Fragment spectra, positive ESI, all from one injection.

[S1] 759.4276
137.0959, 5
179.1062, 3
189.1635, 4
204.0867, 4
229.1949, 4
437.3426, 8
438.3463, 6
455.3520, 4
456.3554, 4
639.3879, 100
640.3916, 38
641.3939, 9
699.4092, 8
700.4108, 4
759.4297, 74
Ion C40H64NaO12+, likely [M+Na]+ of C40H64O12; structure open. (p = 0.77). Retention 513 s.
Peak formulas, by exact mass: 137.0959: C9H13O+; 229.1949: C17H25+; 455.3520: C30H47O3+; 759.4297: precursor

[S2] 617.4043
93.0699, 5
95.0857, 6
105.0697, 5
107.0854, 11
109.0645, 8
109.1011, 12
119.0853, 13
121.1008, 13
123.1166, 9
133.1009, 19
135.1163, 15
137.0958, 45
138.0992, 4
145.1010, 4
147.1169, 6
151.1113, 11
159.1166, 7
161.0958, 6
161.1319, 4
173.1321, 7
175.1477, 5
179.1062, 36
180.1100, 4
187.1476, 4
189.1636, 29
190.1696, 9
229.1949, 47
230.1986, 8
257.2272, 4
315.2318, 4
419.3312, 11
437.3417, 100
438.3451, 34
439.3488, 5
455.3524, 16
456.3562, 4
Best ion formula, uncertain: C36H57O8+. (p = 0.81). Retention 513 s.
Peak formulas, by exact mass: 93.0699: C7H9+; 95.0857: C7H11+; 105.0697: C8H9+; 107.0854: C8H11+; 109.0645: C7H9O+; 109.1011: C8H13+; 119.0853: C9H11+; 121.1008: C9H13+; 123.1166: C9H15+; 133.1009: C10H13+; 135.1163: C10H15+; 137.0958: C9H13O+; 145.1010: C11H13+; 147.1169: C11H15+; 151.1113: C10H15O+; 159.1166: C12H15+; 161.0958: C11H13O+; 161.1319: C12H17+; 173.1321: C13H17+; 175.1477: C13H19+; 179.1062: C11H15O2+; 187.1476: C14H19+; 189.1636: C14H21+; 229.1949: C17H25+; 419.3312: C30H43O+; 437.3417: C30H45O2+; 455.3524: C30H47O3+

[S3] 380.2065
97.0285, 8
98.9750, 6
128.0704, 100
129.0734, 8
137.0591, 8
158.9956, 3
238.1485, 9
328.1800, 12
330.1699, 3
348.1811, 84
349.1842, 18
Ion C20H30NO6+, likely [M+H]+ of C20H29NO6; structure open. (p = 0.81). Retention 514 s.
Peak formulas, by exact mass: 97.0285: C5H5O2+; 128.0704: C6H10NO2+; 137.0591: C8H9O2+; 348.1811: C19H26NO5+ loss of CH4O

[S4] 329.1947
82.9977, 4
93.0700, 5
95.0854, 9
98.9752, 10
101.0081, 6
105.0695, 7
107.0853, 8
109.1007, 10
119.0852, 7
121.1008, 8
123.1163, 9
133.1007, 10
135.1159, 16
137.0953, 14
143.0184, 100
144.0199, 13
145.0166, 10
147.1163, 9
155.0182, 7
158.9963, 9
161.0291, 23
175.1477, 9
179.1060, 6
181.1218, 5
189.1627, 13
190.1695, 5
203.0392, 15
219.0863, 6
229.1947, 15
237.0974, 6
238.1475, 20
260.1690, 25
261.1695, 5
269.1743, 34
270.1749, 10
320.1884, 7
Best ion formula, uncertain: C17H29O6+. The call may need more than this one scan. Some main peaks are unassigned, so the spectrum may be mixed. Retention 515 s.

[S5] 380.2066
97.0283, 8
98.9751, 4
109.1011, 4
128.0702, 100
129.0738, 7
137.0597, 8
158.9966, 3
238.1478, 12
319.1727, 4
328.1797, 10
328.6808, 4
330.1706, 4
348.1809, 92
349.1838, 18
Ion C20H30NO6+, likely [M+H]+ of C20H29NO6; structure open. (p = 0.81). Retention 515 s.
Peak formulas, by exact mass: 97.0283: C5H5O2+; 128.0702: C6H10NO2+; 137.0597: C8H9O2+; 348.1809: C19H26NO5+ loss of CH4O

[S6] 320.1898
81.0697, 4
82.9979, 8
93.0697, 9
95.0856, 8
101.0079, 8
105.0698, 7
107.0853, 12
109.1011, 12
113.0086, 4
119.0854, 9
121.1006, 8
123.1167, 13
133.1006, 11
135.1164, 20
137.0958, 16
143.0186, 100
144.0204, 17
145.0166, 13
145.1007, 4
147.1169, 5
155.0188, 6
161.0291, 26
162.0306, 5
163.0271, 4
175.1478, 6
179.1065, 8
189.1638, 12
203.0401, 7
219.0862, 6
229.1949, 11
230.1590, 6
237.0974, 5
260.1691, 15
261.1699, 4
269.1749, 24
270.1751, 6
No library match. Formula: undetermined. Mass differences fit C2H4O2 to 260.1691. Small ions: 135.1164 C10H15+, 133.1006 C10H13+, 123.1167 C9H15+, 121.1006 C9H13+, 119.0854 C9H11+, 109.1011 C8H13+, 107.0853 C8H11+, 105.0698 C8H9+, 95.0856 C7H11+, 93.0697 C7H9+. Retention 516 s.

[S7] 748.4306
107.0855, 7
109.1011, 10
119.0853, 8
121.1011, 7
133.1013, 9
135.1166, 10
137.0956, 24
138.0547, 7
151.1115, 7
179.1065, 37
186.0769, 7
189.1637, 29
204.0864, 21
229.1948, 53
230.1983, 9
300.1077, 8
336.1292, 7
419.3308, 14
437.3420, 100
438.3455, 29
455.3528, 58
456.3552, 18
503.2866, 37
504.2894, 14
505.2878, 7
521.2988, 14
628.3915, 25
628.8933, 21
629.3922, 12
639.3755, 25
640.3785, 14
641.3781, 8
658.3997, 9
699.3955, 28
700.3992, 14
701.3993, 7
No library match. Formula: undetermined. Small ions: 135.1166 C10H15+, 133.1013 C10H13+, 121.1011 C9H13+, 119.0853 C9H11+, 109.1011 C8H13+, 107.0855 C8H11+. Retention 516 s.

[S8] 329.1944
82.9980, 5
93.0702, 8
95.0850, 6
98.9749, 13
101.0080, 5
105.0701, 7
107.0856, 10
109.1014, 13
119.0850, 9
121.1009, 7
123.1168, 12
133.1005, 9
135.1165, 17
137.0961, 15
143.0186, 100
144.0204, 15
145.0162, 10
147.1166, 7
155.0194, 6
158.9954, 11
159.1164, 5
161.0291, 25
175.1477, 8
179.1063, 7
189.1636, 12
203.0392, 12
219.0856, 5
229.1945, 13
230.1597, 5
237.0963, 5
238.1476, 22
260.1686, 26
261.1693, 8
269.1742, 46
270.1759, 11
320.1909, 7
Best ion formula, uncertain: C17H29O6+. The call may need more than this one scan. Some main peaks are unassigned, so the spectrum may be mixed. Retention 516 s.

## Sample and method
Source: Melophlus (sponge)
This injection: material: frozen sponge tissue; method: C18 reversed phase, positive ESI, Bruker ImpactII Qq-TOF; extract: dichloromethane-methanol (1:1); setting: Guam
Project: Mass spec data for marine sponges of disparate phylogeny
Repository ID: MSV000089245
